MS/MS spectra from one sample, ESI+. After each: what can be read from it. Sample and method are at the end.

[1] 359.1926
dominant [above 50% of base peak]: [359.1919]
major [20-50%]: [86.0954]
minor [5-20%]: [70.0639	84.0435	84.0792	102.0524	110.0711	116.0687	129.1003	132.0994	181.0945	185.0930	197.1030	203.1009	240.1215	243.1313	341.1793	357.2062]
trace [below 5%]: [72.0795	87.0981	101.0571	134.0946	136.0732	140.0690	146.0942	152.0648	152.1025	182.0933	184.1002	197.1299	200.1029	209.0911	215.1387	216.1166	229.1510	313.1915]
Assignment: Mass differences fit H2O to 341.1793. By mass alone: 116.0687 C5H10NO2+, 102.0524 C4H8NO2+, 86.0954 C5H12N+, 84.0792 C5H10N+, 84.0435 C4H6NO+, 72.0795 C4H10N+, 70.0639 C4H8N+. Candidate ion formulas, none certain: C20H27N2O4+ (score 0.21, explains 90%); C15H27N4O6+ (score 0.12, explains 90%). Retention time: 65 s.

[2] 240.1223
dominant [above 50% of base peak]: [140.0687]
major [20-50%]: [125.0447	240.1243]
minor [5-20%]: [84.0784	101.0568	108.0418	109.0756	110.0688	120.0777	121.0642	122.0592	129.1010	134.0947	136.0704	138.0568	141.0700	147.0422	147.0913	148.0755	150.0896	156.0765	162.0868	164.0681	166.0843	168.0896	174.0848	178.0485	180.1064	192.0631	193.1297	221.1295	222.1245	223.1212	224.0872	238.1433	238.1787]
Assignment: Best ion formula, uncertain: C12H18NO4+. Retention time: 66 s.
Peak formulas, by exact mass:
- 192.0631 C10H10NO3+ (loss of C2H8O)
- 178.0485 C9H8NO3+ (loss of C3H10O)
- 166.0843 C9H12NO2+ (loss of C3H6O2)
- 164.0681 C9H10NO2+ (loss of C3H8O2)
- 150.0896 C9H12NO+ (loss of C3H6O3)
- 147.0422 C9H7O2+ (loss of C3H11NO2)
- 140.0687 C7H10NO2+
- 134.0947 C9H12N+
- 122.0592 C7H8NO+
- 121.0642 C8H9O+

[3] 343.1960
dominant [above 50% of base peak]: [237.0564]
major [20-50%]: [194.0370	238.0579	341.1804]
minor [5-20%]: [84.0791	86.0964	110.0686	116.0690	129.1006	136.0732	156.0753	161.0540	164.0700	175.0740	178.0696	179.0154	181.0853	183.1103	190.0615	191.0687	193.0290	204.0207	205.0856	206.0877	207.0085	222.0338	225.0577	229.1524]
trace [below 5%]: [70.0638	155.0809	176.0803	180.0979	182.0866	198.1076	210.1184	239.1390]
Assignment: By mass alone: 116.0690 C5H10NO2+, 86.0964 C5H12N+, 84.0791 C5H10N+. Retention time: 67 s.

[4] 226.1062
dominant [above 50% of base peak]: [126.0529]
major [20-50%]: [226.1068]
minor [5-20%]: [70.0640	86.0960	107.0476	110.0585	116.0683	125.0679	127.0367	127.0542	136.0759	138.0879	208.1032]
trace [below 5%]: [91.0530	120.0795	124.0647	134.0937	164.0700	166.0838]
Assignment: Likely formula C11H15NO4 ([M+H]+, ion C11H16NO4+). Retention time: 68 s.
Peak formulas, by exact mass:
- 226.1068 precursor
- 166.0838 C9H12NO2+ (loss of C2H4O2)
- 164.0700 C9H10NO2+ (loss of C2H6O2)
- 134.0937 C9H12N+ (loss of C2H4O4)
- 127.0367 C6H7O3+ (loss of C5H9NO)
- 126.0529 C6H8NO2+
- 120.0795 C8H10N+
- 116.0683 C5H10NO2+
- 110.0585 C6H8NO+
- 107.0476 C7H7O+
- 91.0530 C7H7+
- 86.0960 C5H12N+
- 70.0640 C4H8N+

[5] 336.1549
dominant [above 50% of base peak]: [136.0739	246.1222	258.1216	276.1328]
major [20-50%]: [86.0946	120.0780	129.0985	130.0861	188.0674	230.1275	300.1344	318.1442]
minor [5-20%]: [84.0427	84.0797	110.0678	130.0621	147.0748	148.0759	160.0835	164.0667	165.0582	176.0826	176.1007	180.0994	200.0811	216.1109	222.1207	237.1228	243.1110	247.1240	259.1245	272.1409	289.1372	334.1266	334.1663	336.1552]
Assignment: Likely formula C16H21N3O5 ([M+H]+, ion C16H22N3O5+). Retention time: 70 s.
Peak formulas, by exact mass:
- 336.1552 precursor
- 258.1216 C14H16N3O2+ (loss of C2H6O3)
- 246.1222 C13H16N3O2+ (loss of C3H6O3)
- 243.1110 C14H15N2O2+ (loss of C2H7NO3)
- 222.1207 C11H16N3O2+
- 216.1109 C12H14N3O+
- 188.0674 C11H10NO2+
- 180.0994 C10H14NO2+
- 176.1007 C6H14N3O3+
- 147.0748 C5H11N2O3+
- 136.0739 C8H10NO+
- 130.0861 C6H12NO2+
- 86.0946 C5H12N+
- 84.0797 C5H10N+
- 84.0427 C4H6NO+

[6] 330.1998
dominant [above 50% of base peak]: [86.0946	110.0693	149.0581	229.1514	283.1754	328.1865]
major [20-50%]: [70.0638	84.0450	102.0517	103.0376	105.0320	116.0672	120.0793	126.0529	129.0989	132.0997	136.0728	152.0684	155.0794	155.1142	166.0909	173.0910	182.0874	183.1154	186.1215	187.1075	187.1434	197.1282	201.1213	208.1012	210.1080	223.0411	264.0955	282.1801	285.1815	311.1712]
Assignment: Best ion formula, uncertain: C15H28N3O5+. A better scan would help confirm this. Retention time: 70 s.
Peak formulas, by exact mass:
- 282.1801 C14H24N3O3+ (loss of CH4O2)
- 229.1514 C11H21N2O3+
- 201.1213 C9H17N2O3+
- 187.1434 C9H19N2O2+
- 186.1215 C8H16N3O2+
- 183.1154 C14H15+
- 173.0910 C7H13N2O3+
- 155.0794 C7H11N2O2+
- 152.0684 C8H10NO2+
- 149.0581 C9H9O2+
- 136.0728 C8H10NO+
- 132.0997 C6H14NO2+
- 126.0529 C6H8NO2+
- 120.0793 C8H10N+
- 110.0693 C5H8N3+
- 105.0320 C7H5O+
- 103.0376 C4H7O3+
- 86.0946 C5H12N+
- 70.0638 C4H8N+

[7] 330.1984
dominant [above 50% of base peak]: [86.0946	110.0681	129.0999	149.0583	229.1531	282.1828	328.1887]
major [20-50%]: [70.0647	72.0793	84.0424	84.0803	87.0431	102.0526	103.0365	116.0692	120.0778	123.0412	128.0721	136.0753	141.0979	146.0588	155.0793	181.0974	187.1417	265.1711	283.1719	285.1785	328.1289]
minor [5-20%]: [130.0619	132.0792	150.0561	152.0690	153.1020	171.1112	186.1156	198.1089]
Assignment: Best ion formula, uncertain: C15H28N3O5+. A better scan would help confirm this. Retention time: 72 s.
Peak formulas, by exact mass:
- 285.1785 C14H25N2O4+ (loss of CH3NO)
- 265.1711 C11H25N2O5+ (loss of C4H3N)
- 229.1531 C11H21N2O3+
- 198.1089 C10H16NO3+
- 187.1417 C9H19N2O2+
- 171.1112 C8H15N2O2+
- 155.0793 C7H11N2O2+
- 152.0690 C8H10NO2+
- 149.0583 C9H9O2+
- 146.0588 C9H8NO+
- 136.0753 C8H10NO+
- 132.0792 C9H10N+
- 129.0999 C6H13N2O+
- 116.0692 C5H10NO2+
- 102.0526 C4H8NO2+
- 87.0431 C4H7O2+
- 86.0946 C5H12N+
- 84.0803 C5H10N+
- 84.0424 C4H6NO+
- 72.0793 C4H10N+
- 70.0647 C4H8N+

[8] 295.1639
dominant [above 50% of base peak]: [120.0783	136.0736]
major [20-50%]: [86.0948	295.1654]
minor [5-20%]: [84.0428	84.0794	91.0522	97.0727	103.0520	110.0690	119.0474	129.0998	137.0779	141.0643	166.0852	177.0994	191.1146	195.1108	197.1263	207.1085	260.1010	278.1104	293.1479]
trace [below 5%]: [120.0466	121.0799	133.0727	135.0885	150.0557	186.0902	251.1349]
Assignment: Tentatively H-Tyr-Leu-OH, CC(C)CC(NC(=O)C(N)Cc1ccc(O)cc1)C(=O)O or a related isomer (C15H22N2O4, [M+H]+). Likely class: Carboxylic acids and derivatives. Retention time: 73 s.
Peak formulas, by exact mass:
- 295.1654 precursor
- 251.1349 C13H19N2O3+ (loss of C2H4O)
- 197.1263 C10H17N2O2+ (loss of C5H6O2)
- 195.1108 C10H15N2O2+
- 191.1146 C11H15N2O+
- 186.0902 C12H12NO+
- 177.0994 C10H13N2O+
- 166.0852 C9H12NO2+
- 141.0643 C6H9N2O2+
- 136.0736 C8H10NO+
- 129.0998 C6H13N2O+
- 120.0783 C8H10N+
- 119.0474 C8H7O+
- 103.0520 C8H7+
- 91.0522 C7H7+
- 86.0948 C5H12N+
- 84.0794 C5H10N+
- 84.0428 C4H6NO+
Structure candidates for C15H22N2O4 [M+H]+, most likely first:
- H-Tyr-Ile-OH, CCC(C)C(NC(=O)C(N)Cc1ccc(O)cc1)C(=O)O, p=7%
- H-Tyr-Leu-OH, CC(C)CC(NC(=O)C(N)Cc1ccc(O)cc1)C(=O)O, p=5%
- none of these, p=88%

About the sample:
Source: Homo sapiens
MS platform: maXis
Preparation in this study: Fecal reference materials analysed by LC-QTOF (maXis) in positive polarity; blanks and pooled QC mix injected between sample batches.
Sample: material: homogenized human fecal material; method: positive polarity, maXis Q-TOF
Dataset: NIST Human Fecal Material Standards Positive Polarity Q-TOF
